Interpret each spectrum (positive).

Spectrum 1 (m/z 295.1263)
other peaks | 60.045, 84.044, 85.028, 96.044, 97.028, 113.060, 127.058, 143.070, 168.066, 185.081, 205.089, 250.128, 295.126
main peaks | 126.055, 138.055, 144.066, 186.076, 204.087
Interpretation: Ion formula probably C12H20N2NaO5+. This ion alone may not settle the call. Confidence 0.70. RT 26 s.
Fragment ions: 60.045 = C2H6NO+; 84.044 = C4H6NO+; 85.028 = C4H5O2+; 96.044 = C5H6NO+ loss of C7H14NNaO4; 97.028 = C5H5O2+ loss of C7H15N2NaO3; 113.060 = C6H9O2+ loss of C6H11N2NaO3; 126.055 = C6H8NO2+ loss of C6H12NNaO3; 138.055 = C7H8NO2+ loss of C5H12NNaO3; 143.070 = C7H11O3+ loss of C5H9N2NaO2; 144.066 = C6H10NO3+ loss of C6H10NNaO2; 168.066 = C8H10NO3+ loss of C4H10NNaO2; 185.081 = C9H13O4+ loss of C3H7N2NaO; 186.076 = C8H12NO4+ loss of C4H8NNaO; 204.087 = C8H14NO5+ loss of C4H6NNa; 295.126 = precursor

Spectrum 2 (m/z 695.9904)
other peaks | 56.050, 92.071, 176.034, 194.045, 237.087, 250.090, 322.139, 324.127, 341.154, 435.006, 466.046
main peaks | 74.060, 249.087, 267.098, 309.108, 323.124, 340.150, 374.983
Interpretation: Low-mass fragments fit 92.071 C3H10NO2+, 74.060 C3H8NO+, 56.050 C3H6N+. No confident formula. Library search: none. RT 24 s.

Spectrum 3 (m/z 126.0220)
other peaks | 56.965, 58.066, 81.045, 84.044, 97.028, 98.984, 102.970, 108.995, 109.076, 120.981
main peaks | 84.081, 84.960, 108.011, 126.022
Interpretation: Ion formula C2H8NO3S+; adduct and structure open. RT 17 s.

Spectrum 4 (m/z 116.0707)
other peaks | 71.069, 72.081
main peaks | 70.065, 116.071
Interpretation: [M+H]+ of C5H9NO2; a weak lead is Proline, O=C(O)C1CCCN1 or something close to it. Class: Carboxylic acids and derivatives. Confidence 0.52. RT 16 s.
Candidates for C5H9NO2 [M+H]+, with the chance of each: Proline, O=C(O)C1CCCN1 (44%); not listed (56%)
Fragment ions: 70.065 = C4H8N+ loss of CH2O2; 72.081 = C4H10N+ loss of CO2; 116.071 = precursor

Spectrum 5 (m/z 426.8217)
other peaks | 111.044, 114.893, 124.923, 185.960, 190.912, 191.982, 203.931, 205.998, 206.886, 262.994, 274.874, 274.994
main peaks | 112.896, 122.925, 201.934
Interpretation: Reads as inorganic or metal-containing ion. Confidence 0.65. RT 15 s.

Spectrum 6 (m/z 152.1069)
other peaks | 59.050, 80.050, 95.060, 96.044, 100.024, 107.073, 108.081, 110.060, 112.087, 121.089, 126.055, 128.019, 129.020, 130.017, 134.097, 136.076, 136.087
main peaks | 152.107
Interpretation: Likely formula C9H13NO ([M+H]+, ion C9H14NO+). Confidence 0.78. RT 17 s.
Fragment ions: 59.050 = C3H7O+ loss of C6H7N; 80.050 = C5H6N+ loss of C4H8O; 96.044 = C5H6NO+ loss of C4H8; 107.073 = C7H9N+•; 108.081 = C7H10N+ loss of C2H4O; 110.060 = C6H8NO+ loss of C3H6; 134.097 = C9H12N+ loss of H2O; 136.076 = C8H10NO+ loss of CH4; 152.107 = precursor

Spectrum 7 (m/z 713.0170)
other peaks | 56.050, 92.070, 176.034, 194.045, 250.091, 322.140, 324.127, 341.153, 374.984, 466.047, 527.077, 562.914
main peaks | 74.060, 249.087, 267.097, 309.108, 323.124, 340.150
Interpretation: Low-mass fragments fit 92.070 C3H10NO2+, 74.060 C3H8NO+, 56.050 C3H6N+. No confident formula. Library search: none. RT 24 s.

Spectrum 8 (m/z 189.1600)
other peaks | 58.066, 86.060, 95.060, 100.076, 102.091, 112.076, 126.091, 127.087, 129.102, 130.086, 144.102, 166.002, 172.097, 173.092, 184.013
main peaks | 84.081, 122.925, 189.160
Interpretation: Ion formula C9H21N2O2+; adduct and structure open. Class: Carboxylic acids and derivatives. This scan alone may not settle the call. Confidence 0.97. RT 14 s.
Fragment ions: 58.066 = C3H8N+ loss of C6H13NO2; 84.081 = C5H10N+ loss of C4H11NO2; 86.060 = C4H8NO+ loss of C5H13NO; 95.060 = C5H7N2+ loss of C4H14O2; 100.076 = C5H10NO+ loss of C4H11NO; 102.091 = C5H12NO+ loss of C4H9NO; 112.076 = C6H10NO+ loss of C3H11NO; 126.091 = C7H12NO+ loss of C2H9NO; 127.087 = C6H11N2O+ loss of C3H10O; 129.102 = C6H13N2O+ loss of C3H8O; 130.086 = C6H12NO2+ loss of C3H9N; 144.102 = C7H14NO2+ loss of C2H7N; 189.160 = precursor

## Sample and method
Organism: Homo sapiens
MS platform: Q Exactive
Preparation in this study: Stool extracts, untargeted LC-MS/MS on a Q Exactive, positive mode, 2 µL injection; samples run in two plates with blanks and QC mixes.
Clinical group: schizophrenia
Material: stool
Method: positive mode, Q Exactive
Title: Schizophrenia and aging study
